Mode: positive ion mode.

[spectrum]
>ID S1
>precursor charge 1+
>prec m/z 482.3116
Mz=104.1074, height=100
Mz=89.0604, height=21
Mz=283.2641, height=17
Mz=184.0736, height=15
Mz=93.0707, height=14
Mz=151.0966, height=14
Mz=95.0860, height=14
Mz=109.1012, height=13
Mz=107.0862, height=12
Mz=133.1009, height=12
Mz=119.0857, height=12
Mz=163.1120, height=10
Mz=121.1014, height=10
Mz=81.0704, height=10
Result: Best ion formula, uncertain: C26H44NO7+. This scan alone may not settle the call. Estimated probability 0.71. Eluted at 10.6 min.
Annotated peaks: 81.0704 = C6H9+; 93.0707 = C7H9+; 95.0860 = C7H11+; 104.1074 = C5H14NO+; 107.0862 = C8H11+; 109.1012 = C8H13+; 119.0857 = C9H11+; 121.1014 = C9H13+; 133.1009 = C10H13+; 151.0966 = C6H15O4+; 163.1120 = C11H15O+; 184.0736 = C9H12O4+•; 283.2641 = C18H35O2+

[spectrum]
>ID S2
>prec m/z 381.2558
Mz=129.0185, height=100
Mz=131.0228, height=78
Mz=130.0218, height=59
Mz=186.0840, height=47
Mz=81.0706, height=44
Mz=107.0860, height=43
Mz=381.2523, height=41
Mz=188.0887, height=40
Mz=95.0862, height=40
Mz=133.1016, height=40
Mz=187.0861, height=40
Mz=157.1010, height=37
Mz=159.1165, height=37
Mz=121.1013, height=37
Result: Fragments with one fitting formula: 133.1016 C10H13+, 129.0185 C5H5O4+, 121.1013 C9H13+, 107.0860 C8H11+, 95.0862 C7H11+, 81.0706 C6H9+. Eluted at 10.5 min.

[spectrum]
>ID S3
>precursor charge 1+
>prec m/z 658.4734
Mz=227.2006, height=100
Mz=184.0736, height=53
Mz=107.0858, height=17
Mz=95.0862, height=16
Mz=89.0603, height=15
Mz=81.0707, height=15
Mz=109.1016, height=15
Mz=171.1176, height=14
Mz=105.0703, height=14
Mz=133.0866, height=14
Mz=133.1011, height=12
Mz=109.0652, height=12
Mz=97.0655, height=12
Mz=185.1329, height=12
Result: Fragments with one fitting formula: 171.1176 C13H15+, 133.1011 C10H13+, 133.0866 C6H13O3+, 109.1016 C8H13+, 109.0652 C7H9O+, 107.0858 C8H11+, 105.0703 C8H9+, 97.0655 C6H9O+, 95.0862 C7H11+, 89.0603 C4H9O2+. Often a marker: 89.0603 (polyethylene glycol unit); isomers are possible. Eluted at 10.6 min.

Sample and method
Source given for the study: environmental samples
Instrument: Q Exactive
Preparation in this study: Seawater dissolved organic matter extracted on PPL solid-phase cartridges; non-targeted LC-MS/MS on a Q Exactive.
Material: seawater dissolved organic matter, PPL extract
Extract: PPL solid-phase extraction
Setting: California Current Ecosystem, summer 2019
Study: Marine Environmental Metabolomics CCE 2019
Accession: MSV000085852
